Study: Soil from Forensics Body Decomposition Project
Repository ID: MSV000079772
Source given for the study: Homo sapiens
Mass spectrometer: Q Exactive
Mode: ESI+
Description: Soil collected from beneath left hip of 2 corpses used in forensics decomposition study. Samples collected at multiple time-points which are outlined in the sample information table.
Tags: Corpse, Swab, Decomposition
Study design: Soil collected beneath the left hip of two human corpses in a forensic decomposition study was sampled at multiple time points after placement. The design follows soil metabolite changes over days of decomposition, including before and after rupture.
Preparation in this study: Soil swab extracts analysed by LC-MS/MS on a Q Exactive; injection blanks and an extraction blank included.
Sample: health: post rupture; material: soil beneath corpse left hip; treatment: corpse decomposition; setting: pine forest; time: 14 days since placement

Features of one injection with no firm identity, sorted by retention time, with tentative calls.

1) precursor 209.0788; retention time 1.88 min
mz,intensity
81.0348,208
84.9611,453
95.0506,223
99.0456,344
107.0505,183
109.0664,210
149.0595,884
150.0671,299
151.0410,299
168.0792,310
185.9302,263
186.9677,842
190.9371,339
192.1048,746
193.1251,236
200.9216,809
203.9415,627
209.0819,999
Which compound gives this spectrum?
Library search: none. Formula: undetermined.

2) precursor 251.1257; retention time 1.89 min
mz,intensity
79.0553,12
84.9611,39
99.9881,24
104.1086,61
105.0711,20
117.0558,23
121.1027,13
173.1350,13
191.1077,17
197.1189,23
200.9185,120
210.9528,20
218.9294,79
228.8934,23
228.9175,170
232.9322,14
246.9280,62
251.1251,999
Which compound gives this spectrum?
Best ion formula, uncertain: C12H20NaO4+. This ion alone may not settle the call.

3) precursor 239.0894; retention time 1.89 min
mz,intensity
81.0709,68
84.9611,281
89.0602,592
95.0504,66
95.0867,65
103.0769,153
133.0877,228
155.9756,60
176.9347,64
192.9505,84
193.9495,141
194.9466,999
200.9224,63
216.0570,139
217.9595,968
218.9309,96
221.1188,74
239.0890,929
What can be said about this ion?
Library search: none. Formula: undetermined. Fragments with one fitting formula: 95.0867 C7H11+, 95.0504 C6H7O+, 89.0602 C4H9O2+, 81.0709 C6H9+. Commonly read as 89.0602 (polyethylene glycol unit), though other structures fit.

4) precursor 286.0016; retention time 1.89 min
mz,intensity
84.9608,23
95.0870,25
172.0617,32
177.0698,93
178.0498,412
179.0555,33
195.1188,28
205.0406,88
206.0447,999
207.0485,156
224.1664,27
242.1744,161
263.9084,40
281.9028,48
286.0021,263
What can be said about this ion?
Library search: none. Formula candidates: C10H8NO7S+ (score 0.19, explains 36%). Neutral losses: SO3 to 206.0447.

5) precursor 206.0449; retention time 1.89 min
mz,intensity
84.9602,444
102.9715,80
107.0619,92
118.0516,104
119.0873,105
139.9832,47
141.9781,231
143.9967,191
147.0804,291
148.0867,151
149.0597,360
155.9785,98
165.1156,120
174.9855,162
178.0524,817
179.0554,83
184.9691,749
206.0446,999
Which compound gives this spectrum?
Composition C10H8NO4+; not identified further. Much of the strong signal is not assigned to this ion.

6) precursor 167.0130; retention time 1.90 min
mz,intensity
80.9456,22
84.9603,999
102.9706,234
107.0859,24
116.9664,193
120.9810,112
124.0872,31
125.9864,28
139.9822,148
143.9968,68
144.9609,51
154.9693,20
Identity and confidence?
Reads as inorganic or metal-containing ion. Estimated probability 0.80.

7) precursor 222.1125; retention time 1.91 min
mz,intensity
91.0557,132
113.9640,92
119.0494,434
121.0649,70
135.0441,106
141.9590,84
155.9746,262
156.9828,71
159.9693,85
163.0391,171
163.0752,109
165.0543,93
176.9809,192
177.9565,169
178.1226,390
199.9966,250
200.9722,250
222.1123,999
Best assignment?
Composition C12H16NO3+; not identified further.

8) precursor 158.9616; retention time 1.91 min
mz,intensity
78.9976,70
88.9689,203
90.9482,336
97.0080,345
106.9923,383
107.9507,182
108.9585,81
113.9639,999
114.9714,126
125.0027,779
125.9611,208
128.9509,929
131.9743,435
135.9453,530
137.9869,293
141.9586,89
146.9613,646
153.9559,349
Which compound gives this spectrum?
Reads as inorganic or metal-containing ion. Estimated probability 0.80.

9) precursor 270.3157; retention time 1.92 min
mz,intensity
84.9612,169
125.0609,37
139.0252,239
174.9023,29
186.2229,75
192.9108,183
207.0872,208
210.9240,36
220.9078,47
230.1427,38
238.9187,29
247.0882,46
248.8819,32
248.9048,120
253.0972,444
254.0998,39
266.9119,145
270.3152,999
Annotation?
Best ion formula, uncertain: C18H40N+. Much of the strong signal is not assigned to this ion.

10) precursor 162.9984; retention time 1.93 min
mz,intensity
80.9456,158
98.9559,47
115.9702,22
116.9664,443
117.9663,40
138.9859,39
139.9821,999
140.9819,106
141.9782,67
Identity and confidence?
Reads as inorganic or metal-containing ion. Estimated probability 0.80.

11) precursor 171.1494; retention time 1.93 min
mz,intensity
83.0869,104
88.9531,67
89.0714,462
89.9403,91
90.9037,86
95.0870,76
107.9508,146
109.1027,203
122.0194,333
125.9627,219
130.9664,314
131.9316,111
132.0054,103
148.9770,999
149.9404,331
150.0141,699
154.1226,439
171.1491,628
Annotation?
Best ion formula, uncertain: C9H19N2O+. The call may need more than this one scan. Much of the strong signal is not assigned to this ion.

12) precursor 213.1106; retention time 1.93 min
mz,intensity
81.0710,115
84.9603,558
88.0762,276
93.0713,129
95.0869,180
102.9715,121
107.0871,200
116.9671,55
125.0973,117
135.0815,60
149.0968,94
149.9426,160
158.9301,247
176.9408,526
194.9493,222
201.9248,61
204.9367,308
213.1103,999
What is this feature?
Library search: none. Formula: undetermined. Fragments with one fitting formula: 88.0762 C4H10NO+.

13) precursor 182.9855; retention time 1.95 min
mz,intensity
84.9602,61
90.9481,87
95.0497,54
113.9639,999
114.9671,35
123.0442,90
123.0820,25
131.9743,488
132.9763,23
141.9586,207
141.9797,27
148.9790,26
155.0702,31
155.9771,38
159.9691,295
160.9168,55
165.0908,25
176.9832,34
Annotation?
Reads as inorganic or metal-containing ion. Estimated probability 0.80.

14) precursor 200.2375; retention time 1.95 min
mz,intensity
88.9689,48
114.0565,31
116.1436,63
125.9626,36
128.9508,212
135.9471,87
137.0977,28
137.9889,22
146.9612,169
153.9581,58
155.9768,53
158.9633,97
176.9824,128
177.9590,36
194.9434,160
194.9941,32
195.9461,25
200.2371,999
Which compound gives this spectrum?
Reads as inorganic or metal-containing ion. Estimated probability 0.80.

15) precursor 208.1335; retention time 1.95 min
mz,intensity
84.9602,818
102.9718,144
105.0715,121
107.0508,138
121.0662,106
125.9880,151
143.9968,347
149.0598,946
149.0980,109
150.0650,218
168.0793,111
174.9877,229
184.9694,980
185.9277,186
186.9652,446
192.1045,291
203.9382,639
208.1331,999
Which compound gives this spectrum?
Best ion formula, uncertain: C12H18NO2+. Much of the strong signal is not assigned to this ion.

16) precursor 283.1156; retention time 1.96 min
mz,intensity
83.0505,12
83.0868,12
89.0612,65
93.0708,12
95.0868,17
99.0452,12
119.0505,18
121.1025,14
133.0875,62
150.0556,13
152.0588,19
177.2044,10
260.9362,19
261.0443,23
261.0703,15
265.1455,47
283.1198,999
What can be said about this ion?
Best ion formula, uncertain: C14H19O6+. The call may need more than this one scan.

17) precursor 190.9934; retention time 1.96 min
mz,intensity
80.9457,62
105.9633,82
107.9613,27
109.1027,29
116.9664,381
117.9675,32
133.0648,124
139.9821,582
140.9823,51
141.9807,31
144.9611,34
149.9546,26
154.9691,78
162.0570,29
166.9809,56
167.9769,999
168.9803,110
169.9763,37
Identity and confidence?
Reads as inorganic or metal-containing ion. Estimated probability 0.80.

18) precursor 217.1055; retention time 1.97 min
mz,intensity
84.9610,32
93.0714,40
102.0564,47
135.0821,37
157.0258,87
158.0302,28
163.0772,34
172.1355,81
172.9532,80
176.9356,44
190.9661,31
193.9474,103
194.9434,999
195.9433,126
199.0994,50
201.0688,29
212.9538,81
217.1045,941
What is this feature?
Reads as inorganic or metal-containing ion. Estimated probability 0.80.

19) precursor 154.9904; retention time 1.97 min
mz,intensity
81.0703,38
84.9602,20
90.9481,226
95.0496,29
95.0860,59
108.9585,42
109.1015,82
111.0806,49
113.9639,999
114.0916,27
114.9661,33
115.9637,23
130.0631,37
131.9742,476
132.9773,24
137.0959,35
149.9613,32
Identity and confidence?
Likely iron adduct ion: FeC4H7N2O+. Estimated probability 0.92.

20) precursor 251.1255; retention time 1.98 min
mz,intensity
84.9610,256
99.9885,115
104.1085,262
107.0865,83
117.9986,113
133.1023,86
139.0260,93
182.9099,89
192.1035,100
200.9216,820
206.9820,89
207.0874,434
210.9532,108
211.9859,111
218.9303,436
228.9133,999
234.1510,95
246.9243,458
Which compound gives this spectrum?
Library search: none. Formula: undetermined. Fragments with one fitting formula: 107.0865 C8H11+.

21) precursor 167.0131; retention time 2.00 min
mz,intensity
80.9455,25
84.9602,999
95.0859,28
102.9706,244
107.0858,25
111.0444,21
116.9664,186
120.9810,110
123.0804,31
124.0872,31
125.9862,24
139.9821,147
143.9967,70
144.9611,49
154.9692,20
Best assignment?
Reads as inorganic or metal-containing ion. Estimated probability 0.80.

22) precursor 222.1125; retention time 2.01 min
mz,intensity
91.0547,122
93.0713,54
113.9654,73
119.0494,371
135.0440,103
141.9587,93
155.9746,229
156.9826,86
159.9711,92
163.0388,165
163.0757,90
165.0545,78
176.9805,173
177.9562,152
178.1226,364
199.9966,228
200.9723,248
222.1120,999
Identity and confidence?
Composition C12H16NO3+; not identified further.

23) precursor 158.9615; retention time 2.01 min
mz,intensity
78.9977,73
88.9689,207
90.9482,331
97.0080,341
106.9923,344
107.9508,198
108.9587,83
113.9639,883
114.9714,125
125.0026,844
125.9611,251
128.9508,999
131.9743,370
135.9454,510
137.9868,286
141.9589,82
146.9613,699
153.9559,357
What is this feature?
Reads as inorganic or metal-containing ion. Estimated probability 0.80.

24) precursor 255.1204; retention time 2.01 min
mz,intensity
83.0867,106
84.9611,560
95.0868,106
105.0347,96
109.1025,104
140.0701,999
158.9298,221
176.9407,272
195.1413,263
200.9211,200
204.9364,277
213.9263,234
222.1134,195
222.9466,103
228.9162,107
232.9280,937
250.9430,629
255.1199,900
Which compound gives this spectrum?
Best ion formula, uncertain: C11H20NaO5+. The call may need more than this one scan. Much of the strong signal is not assigned to this ion.

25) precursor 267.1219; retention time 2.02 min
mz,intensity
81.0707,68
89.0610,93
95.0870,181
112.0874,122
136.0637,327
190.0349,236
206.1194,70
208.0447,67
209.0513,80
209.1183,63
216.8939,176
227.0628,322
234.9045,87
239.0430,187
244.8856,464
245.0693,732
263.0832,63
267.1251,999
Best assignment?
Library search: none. Formula: undetermined. Fragments with one fitting formula: 81.0707 C6H9+.
